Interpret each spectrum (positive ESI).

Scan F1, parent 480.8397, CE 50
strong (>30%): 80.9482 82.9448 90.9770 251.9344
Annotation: Reads as inorganic or metal-containing ion. (p = 0.65). tR 515 s.

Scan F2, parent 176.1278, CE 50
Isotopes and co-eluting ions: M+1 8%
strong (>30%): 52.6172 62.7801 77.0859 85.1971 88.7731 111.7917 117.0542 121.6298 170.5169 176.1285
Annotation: Precursor loses C3H9N to 117.0542. Composition C8H18NO3+; not identified further. A better scan would help confirm this. Some main peaks are unassigned, so the spectrum may be mixed. tR 515 s.

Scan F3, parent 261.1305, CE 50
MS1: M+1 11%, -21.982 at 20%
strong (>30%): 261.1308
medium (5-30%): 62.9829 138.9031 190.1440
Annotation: Composition C10H22NaO6+; not identified further. Another ion of the same compound would help confirm this. tR 516 s.

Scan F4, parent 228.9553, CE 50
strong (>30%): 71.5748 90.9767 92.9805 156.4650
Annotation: Reads as inorganic or metal-containing ion. A better scan would help confirm this. (p = 0.78). tR 516 s.

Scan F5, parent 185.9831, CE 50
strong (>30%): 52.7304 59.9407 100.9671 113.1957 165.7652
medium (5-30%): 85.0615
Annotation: Reads as inorganic or metal-containing ion. A better scan would help confirm this. (p = 0.78). tR 516 s.

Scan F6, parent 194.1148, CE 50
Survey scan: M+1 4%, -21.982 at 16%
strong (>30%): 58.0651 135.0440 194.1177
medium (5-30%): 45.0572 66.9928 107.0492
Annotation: Tentative composition C11H16NO2+. (p = 0.81). tR 516 s.
Chance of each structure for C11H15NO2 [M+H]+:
  Butyl 4-aminobenzoate, CCCCOC(=O)c1ccc(N)cc1: 14%
  CNC(C)Cc1cccc(C(=O)O)c1 (in silico): 3%
  not listed: 83%

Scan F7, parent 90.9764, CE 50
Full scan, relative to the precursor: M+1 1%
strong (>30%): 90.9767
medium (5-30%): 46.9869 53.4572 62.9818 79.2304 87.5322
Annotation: Reads as inorganic or metal-containing ion. A better scan would help confirm this. (p = 0.78). tR 517 s.

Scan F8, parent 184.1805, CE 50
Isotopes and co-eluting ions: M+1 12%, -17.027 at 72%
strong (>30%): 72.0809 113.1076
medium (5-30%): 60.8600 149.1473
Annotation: Likely formula C10H21N3 ([M+H]+, ion C10H22N3+). (p = 0.77). tR 517 s.

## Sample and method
Species: Homo sapiens (uninfected)
MS platform: Thermo Orbitrap Exploris 240
Material: red blood cells
Health: uninfected
Treatment: vehicle (DMSO)
Time: 8 h
Sample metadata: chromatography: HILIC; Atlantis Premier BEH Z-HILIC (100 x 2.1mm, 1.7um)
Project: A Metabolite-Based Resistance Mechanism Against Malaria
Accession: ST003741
